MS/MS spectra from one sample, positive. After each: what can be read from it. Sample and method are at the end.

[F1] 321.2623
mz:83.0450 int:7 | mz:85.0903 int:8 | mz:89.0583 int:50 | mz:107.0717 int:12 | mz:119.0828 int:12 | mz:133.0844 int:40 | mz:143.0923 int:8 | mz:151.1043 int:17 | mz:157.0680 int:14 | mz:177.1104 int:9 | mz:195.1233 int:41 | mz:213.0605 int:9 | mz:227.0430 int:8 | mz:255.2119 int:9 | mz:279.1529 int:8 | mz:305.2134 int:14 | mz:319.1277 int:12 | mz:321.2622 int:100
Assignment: Composition C17H37O5+; not identified further. This scan alone may not settle the call. Retention time: 7.3 min.

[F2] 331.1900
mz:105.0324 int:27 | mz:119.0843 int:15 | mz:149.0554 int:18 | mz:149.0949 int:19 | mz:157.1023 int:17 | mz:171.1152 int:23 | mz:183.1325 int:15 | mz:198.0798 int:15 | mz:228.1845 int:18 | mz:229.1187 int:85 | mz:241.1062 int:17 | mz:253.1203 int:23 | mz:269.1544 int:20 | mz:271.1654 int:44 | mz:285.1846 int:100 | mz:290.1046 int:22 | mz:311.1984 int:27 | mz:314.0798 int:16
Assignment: Likely formula C20H26O4 ([M+H]+, ion C20H27O4+). Much of the strong signal is not assigned to this ion. Retention time: 7.2 min.

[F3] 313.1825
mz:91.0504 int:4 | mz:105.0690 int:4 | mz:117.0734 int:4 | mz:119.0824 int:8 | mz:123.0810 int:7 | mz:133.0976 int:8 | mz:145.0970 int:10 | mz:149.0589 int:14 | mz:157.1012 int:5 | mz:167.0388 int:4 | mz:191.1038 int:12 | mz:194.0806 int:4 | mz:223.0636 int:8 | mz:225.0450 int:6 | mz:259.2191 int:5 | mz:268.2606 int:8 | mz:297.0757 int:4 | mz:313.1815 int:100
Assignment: Fragments with one fitting formula: 105.0690 C8H9+. No formula scored well. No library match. Retention time: 7.3 min.

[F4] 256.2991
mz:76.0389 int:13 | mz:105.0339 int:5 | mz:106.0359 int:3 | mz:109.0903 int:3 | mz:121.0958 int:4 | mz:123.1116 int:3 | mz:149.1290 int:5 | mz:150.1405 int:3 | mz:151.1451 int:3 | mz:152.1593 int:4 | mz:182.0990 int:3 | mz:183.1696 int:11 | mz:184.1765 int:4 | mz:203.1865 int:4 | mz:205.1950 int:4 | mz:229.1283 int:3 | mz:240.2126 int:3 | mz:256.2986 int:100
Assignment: Tentative composition C17H38N+. Retention time: 7.4 min.

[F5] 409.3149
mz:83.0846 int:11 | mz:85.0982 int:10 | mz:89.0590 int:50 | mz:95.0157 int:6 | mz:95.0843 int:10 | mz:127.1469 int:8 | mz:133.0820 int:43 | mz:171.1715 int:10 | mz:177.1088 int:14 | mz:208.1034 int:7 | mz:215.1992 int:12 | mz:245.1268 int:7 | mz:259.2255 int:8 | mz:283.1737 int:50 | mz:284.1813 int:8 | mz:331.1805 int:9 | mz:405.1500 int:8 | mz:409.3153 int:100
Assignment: Likely formula C21H44O7 ([M+H]+, ion C21H45O7+). Likely class: Organooxygen compounds. Confidence 0.81. Retention time: 7.4 min.
Chance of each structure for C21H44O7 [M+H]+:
25% CCCCCCCCCOCCOCCOCCOCCOCCOCCO
10% CCCCCC(CCC)OCCOCCOCCOCCOCCOCCO
9% CCCCC(CC(C)C)OCCOCCOCCOCCOCCOCCO
8% CCCCCCC(CC)OCCOCCOCCOCCOCCOCCO
7% CCCCCCCCCC(O)COCCOCCOCCOCCOCCO
41% other
Peak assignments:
83.0846 C6H11+
89.0590 C4H9O2+
95.0843 C7H11+
127.1469 C9H19+
215.1992 C13H27O2+
259.2255 C15H31O3+
283.1737 C12H27O7+
409.3153 C21H45O7+ (precursor)

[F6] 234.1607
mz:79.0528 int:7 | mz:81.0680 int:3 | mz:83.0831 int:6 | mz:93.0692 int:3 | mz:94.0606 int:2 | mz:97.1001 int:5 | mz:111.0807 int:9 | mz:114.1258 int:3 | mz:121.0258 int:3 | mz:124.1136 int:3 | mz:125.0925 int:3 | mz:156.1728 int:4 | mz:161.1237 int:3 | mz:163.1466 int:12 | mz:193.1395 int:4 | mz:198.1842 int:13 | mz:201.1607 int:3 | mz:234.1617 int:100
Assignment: Neutral losses: HCl to 198.1842. Fragments with one fitting formula: 163.1466 C12H19+, 97.1001 C7H13+, 93.0692 C7H9+. No formula scored well. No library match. Retention time: 7.2 min.

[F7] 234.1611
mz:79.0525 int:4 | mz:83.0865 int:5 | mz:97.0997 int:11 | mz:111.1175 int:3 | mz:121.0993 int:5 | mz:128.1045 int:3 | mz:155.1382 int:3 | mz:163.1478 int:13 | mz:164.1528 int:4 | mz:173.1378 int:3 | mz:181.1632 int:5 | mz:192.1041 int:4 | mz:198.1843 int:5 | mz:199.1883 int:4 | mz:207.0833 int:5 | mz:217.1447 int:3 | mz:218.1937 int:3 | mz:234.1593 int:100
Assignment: Neutral losses: HCl to 198.1843. No formula scored well. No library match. Retention time: 7.3 min.

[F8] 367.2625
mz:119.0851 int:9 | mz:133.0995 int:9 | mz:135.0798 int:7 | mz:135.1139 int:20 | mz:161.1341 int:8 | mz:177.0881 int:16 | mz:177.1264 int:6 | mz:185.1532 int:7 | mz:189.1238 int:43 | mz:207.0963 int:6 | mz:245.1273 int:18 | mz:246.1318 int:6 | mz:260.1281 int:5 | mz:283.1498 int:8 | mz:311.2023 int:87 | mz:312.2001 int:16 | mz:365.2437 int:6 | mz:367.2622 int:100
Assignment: Tentative composition C25H35O2+. This scan alone may not settle the call. Retention time: 7.2 min.

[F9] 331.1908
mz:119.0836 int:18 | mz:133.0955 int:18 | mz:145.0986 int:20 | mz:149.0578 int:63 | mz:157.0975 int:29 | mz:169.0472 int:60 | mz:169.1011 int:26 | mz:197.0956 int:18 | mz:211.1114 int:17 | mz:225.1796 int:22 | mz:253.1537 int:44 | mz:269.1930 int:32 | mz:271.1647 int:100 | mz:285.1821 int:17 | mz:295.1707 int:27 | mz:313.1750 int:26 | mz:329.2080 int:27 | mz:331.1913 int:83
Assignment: No formula scored well. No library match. Retention time: 7.3 min.

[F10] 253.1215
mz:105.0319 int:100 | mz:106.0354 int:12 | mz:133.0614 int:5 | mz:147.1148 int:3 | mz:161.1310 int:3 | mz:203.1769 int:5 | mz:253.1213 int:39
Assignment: Tentative composition C17H17O2+. This scan alone may not settle the call. Confidence 0.82. Retention time: 7.2 min.
Peak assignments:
105.0319 C7H5O+
253.1213 C17H17O2+ (precursor)

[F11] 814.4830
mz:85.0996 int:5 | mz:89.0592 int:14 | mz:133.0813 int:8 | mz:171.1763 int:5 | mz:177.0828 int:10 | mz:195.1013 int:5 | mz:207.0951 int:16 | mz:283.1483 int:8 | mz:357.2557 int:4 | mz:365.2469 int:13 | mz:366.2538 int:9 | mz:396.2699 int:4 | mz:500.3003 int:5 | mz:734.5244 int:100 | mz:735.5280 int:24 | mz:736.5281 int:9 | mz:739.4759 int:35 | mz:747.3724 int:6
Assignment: Neutral losses: SO3 to 734.5244. Fragments with one fitting formula: 89.0592 C4H9O2+. No formula scored well. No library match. Retention time: 7.4 min.

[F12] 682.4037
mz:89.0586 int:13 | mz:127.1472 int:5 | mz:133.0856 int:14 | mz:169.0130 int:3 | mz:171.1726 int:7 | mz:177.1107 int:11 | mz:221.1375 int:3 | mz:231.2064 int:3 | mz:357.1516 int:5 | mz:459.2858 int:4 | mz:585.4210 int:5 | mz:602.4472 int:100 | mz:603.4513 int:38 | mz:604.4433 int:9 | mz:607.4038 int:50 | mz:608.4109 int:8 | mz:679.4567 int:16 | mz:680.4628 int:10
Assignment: Fragments with one fitting formula: 133.0856 C6H13O3+, 89.0586 C4H9O2+. No formula scored well. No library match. Retention time: 7.3 min.

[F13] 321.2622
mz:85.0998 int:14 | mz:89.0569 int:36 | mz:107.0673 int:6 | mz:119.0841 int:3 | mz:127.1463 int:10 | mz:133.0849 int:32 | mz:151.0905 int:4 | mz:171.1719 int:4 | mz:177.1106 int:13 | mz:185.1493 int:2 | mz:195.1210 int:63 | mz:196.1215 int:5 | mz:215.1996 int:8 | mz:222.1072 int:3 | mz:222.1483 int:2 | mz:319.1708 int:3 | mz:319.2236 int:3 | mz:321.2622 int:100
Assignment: Likely formula C17H36O5 ([M+H]+, ion C17H37O5+). Likely class: Organooxygen compounds. This scan alone may not settle the call. Confidence 0.88. Retention time: 7.4 min.
Chance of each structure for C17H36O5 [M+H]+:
37% 2-[2-[2-(2-nonoxyethoxy)ethoxy]ethoxy]ethanol, CCCCCCCCCOCCOCCOCCOCCO
5% 2-[2-[2-[2-(3-methyloctoxy)ethoxy]ethoxy]ethoxy]ethanol, CCCCCC(C)CCOCCOCCOCCOCCO
4% 2-[2-[2-(2-nonan-5-yloxyethoxy)ethoxy]ethoxy]ethanol, CCCCC(CCCC)OCCOCCOCCOCCO
4% 2-[2-[2-[2-(2-methyloctoxy)ethoxy]ethoxy]ethoxy]ethanol, CCCCCCC(C)COCCOCCOCCOCCO
3% 2-[2-[2-(2-nonan-4-yloxyethoxy)ethoxy]ethoxy]ethanol, CCCCCC(CCC)OCCOCCOCCOCCO
47% other
Peak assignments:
85.0998 C6H13+
119.0841 C9H11+
127.1463 C9H19+
195.1210 C8H19O5+
215.1996 C13H27O2+
321.2622 C17H37O5+ (precursor)

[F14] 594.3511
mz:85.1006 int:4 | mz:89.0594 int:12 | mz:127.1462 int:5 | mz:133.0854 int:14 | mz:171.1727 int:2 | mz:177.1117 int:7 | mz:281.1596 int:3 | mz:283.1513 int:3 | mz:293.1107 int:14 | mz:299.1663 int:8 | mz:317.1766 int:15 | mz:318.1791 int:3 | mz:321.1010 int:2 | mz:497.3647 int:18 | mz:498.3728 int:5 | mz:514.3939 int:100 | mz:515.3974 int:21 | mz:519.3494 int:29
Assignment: Fragments with one fitting formula: 133.0854 C6H13O3+, 89.0594 C4H9O2+. No formula scored well. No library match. Retention time: 7.2 min.

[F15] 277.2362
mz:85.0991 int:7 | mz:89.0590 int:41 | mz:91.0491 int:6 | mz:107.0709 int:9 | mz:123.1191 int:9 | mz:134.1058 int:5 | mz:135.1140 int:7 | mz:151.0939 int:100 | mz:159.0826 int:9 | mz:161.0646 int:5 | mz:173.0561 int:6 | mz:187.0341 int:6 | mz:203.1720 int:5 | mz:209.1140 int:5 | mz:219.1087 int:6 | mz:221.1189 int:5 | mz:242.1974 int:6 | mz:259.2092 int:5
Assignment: Likely formula C15H32O4 ([M+H]+, ion C15H33O4+). Much of the strong signal is not assigned to this ion. Retention time: 7.4 min.

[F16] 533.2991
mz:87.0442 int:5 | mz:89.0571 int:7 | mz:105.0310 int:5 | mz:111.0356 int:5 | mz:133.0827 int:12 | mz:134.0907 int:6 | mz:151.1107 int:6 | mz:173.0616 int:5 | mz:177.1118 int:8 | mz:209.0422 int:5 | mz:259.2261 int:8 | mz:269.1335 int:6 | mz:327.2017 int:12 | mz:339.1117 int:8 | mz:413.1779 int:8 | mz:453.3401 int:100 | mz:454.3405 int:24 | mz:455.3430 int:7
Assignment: Neutral losses: SO3 to 453.3401. Fragments with one fitting formula: 151.1107 C10H15O+. No formula scored well. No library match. Retention time: 7.2 min.

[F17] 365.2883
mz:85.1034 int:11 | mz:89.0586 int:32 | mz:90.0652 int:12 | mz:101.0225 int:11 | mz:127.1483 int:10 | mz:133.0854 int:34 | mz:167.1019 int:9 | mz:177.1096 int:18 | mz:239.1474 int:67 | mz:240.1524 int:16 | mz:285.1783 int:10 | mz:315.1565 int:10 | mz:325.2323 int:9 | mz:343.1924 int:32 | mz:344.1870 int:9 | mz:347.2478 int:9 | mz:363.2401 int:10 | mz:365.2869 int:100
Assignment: Likely formula C19H40O6 ([M+H]+, ion C19H41O6+). Retention time: 7.3 min.

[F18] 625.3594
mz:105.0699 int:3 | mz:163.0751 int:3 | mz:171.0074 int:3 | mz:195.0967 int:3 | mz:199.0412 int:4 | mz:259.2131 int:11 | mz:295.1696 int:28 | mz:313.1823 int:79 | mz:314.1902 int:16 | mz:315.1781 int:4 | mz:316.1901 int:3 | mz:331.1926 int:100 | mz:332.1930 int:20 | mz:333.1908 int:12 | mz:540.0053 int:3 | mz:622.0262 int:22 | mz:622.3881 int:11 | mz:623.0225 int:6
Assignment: Tentative composition C34H57O6S2+. Likely class: Benzene and substituted derivatives. Confidence 0.89. Retention time: 7.3 min.
Peak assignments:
295.1696 C17H27O2S+
313.1823 C17H29O3S+
331.1926 C17H31O4S+
333.1908 C17H33O2S2+

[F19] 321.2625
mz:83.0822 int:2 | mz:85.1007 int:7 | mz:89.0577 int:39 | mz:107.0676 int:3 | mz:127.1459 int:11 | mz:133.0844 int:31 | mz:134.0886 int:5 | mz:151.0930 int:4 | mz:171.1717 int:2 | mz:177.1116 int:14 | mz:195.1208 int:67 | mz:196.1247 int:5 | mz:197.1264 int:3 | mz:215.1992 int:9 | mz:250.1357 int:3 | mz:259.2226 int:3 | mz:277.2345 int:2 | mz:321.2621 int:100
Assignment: Likely formula C17H36O5 ([M+H]+, ion C17H37O5+). Likely class: Organooxygen compounds. This scan alone may not settle the call. Confidence 0.88. Retention time: 7.4 min.
Chance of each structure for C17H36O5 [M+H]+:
37% 2-[2-[2-(2-nonoxyethoxy)ethoxy]ethoxy]ethanol, CCCCCCCCCOCCOCCOCCOCCO
5% 2-[2-[2-[2-(3-methyloctoxy)ethoxy]ethoxy]ethoxy]ethanol, CCCCCC(C)CCOCCOCCOCCOCCO
4% 2-[2-[2-(2-nonan-5-yloxyethoxy)ethoxy]ethoxy]ethanol, CCCCC(CCCC)OCCOCCOCCOCCO
4% 2-[2-[2-[2-(2-methyloctoxy)ethoxy]ethoxy]ethoxy]ethanol, CCCCCCC(C)COCCOCCOCCOCCO
3% 2-[2-[2-(2-nonan-4-yloxyethoxy)ethoxy]ethoxy]ethanol, CCCCCC(CCC)OCCOCCOCCOCCO
47% other
Peak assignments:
85.1007 C6H13+
195.1208 C8H19O5+
215.1992 C13H27O2+
321.2621 C17H37O5+ (precursor)

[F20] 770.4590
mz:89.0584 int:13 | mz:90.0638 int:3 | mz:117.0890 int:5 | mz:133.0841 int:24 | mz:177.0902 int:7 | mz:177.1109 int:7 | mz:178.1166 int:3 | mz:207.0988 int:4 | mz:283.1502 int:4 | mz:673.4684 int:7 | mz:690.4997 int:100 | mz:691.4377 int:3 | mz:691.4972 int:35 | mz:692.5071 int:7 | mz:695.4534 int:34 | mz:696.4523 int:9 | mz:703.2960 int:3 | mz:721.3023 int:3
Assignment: Neutral losses: SO3 to 690.4997. Fragments with one fitting formula: 89.0584 C4H9O2+. No formula scored well. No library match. Retention time: 7.3 min.

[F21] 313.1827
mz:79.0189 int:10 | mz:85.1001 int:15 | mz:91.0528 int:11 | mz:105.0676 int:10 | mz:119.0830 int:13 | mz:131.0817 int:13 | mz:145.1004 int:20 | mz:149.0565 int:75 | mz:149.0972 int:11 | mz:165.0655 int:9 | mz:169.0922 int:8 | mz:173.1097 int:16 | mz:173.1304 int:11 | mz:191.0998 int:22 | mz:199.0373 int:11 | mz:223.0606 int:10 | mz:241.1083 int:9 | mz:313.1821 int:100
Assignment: Fragments with one fitting formula: 85.1001 C6H13+. No formula scored well. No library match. Retention time: 7.3 min.

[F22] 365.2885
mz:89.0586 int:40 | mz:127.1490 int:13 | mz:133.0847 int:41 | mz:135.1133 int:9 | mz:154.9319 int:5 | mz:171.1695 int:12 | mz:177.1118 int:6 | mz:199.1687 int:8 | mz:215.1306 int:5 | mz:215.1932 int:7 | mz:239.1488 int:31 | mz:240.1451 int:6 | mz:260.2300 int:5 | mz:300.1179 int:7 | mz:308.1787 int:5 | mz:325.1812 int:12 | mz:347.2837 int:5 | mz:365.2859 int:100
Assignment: Likely formula C19H40O6 ([M+H]+, ion C19H41O6+). Retention time: 7.4 min.

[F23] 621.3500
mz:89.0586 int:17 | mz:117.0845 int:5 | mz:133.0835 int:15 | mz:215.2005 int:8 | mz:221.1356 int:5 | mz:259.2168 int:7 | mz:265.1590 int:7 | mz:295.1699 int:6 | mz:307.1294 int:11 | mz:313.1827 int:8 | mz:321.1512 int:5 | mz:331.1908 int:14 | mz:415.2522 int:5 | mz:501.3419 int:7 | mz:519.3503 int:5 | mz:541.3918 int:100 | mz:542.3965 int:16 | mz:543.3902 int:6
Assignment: Neutral losses: SO3 to 541.3918. Fragments with one fitting formula: 89.0586 C4H9O2+. Possible markers: 89.0586 (polyethylene glycol unit). No formula scored well. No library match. Retention time: 7.2 min.

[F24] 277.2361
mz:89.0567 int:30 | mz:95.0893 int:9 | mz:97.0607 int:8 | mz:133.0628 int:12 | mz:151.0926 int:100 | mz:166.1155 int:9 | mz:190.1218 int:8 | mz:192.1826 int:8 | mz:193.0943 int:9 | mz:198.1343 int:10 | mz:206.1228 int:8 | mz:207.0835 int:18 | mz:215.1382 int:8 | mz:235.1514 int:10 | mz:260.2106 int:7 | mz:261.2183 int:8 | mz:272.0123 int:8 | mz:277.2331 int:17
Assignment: Tentative composition C15H33O4+. This scan alone may not settle the call. Much of the strong signal is not assigned to this ion. Retention time: 7.4 min.

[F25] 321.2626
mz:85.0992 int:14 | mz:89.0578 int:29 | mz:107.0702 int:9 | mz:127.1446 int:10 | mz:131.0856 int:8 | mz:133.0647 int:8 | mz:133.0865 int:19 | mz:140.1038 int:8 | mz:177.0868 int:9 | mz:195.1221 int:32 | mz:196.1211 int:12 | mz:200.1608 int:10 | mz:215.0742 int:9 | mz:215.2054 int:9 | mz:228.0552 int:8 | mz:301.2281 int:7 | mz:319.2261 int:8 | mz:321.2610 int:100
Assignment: Tentative composition C17H37O5+. Retention time: 7.3 min.

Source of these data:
Organism listed for the study: Sediment community
Acquired on: maXis
Material: sediment extract
Method: maXis
Extract: ethyl acetate
Study: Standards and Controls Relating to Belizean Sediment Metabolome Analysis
Tags: Sediment metabolome
Accession: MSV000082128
